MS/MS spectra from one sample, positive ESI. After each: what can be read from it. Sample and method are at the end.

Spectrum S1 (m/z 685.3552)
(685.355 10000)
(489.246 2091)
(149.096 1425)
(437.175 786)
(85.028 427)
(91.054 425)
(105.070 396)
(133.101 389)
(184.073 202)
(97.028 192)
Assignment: Tentative composition C36H54NaO11+. Confidence 0.51. Eluted at 10.3 min.
Assigned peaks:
- 685.355 C36H54NaO11+ precursor
- 489.246 C25H38NaO8+ (loss of C11H16O3)
- 149.096 C10H13O+
- 105.070 C8H9+
- 97.028 C5H5O2+
- 91.054 C7H7+
- 85.028 C4H5O2+

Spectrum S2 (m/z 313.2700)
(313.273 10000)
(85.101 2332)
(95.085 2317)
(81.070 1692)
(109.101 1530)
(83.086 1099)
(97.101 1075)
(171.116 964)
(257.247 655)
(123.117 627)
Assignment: Low-mass fragments fit 109.101 C8H13+, 97.101 C7H13+, 95.085 C7H11+, 85.101 C6H13+, 83.086 C6H11+, 81.070 C6H9+. Eluted at 10.9 min.

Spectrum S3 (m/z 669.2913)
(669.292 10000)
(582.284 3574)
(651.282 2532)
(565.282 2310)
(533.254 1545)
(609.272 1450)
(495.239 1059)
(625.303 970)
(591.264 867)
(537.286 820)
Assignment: Tentative composition C37H41N4O8+. Confidence 0.65. Eluted at 11.3 min.
Assigned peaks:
- 669.292 C37H41N4O8+ precursor
- 651.282 C37H39N4O7+ (loss of H2O)
- 625.303 C36H41N4O6+ (loss of CO2)

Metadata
Source given for the study: environmental samples
MS platform: Q Exactive
Preparation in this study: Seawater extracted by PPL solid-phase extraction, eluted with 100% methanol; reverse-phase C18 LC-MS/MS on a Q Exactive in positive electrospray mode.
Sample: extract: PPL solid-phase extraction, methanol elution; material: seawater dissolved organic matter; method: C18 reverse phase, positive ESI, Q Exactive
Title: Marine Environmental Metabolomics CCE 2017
